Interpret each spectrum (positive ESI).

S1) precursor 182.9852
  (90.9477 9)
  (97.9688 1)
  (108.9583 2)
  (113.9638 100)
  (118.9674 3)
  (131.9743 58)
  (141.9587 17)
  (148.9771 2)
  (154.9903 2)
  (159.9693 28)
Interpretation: Likely inorganic or metal-containing ion. (p = 0.80). Elutes at 0.5 min.

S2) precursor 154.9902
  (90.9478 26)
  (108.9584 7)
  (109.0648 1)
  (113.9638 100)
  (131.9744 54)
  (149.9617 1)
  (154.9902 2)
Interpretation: Likely inorganic or metal-containing ion. (p = 0.80). Elutes at 0.6 min.

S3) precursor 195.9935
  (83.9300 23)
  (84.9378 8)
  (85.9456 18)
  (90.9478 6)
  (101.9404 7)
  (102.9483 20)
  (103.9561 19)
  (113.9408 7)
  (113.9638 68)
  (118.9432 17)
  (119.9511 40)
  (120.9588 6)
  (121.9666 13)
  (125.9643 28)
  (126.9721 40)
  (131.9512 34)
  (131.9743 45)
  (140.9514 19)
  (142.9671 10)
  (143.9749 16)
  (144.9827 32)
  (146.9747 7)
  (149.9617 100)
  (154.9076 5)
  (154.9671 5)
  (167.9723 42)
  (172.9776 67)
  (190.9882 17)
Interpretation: Likely inorganic or metal-containing ion. (p = 0.80). Elutes at 0.6 min.

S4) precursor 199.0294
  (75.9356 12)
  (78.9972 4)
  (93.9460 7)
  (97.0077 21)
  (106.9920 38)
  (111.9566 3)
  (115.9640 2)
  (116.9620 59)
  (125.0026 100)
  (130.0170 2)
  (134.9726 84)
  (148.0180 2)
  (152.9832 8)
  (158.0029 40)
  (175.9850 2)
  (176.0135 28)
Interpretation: Likely calcium adduct ion: CaC8H7N4+. A better scan would help confirm this. (p = 0.70). Elutes at 0.6 min.

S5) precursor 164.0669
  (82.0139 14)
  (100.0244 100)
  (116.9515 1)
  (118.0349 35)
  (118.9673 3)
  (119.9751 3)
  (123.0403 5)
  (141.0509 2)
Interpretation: Likely magnesium adduct ion: MgC6H10N3O+. (p = 0.56). Elutes at 0.6 min.

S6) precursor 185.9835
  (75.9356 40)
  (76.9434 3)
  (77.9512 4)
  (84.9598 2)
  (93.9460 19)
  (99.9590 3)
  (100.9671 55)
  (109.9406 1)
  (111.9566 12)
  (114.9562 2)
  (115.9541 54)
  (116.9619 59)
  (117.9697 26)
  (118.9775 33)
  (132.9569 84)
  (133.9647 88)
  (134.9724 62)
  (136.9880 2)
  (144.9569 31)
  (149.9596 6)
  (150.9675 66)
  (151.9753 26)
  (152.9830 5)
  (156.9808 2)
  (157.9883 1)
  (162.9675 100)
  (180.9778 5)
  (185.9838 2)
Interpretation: Likely inorganic or metal-containing ion. (p = 0.80). Elutes at 0.6 min.

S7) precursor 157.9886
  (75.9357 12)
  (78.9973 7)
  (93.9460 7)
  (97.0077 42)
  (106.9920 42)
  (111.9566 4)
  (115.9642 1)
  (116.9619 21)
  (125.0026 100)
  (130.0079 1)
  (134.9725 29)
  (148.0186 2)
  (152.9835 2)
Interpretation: Likely calcium adduct ion: CaC5H5NONa+. (p = 0.66). Elutes at 0.6 min.

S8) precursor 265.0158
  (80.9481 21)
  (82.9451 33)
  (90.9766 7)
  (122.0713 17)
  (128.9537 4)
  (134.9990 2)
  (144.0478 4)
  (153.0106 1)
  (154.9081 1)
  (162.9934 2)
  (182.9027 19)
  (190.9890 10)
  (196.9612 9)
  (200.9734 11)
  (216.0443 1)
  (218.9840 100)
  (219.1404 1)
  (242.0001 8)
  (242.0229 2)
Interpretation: Likely inorganic or metal-containing ion. (p = 0.80). Elutes at 0.6 min.

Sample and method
Source given for the study: environmental samples
Instrument: Q Exactive
Preparation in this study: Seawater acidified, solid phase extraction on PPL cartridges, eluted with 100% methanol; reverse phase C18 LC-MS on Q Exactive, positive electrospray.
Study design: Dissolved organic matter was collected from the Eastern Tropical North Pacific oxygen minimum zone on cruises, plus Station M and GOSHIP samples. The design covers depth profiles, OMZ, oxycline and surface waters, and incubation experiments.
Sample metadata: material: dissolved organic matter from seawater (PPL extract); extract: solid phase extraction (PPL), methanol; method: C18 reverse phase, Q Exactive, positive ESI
Project: Lab ETNP 2017 and 2018
Repository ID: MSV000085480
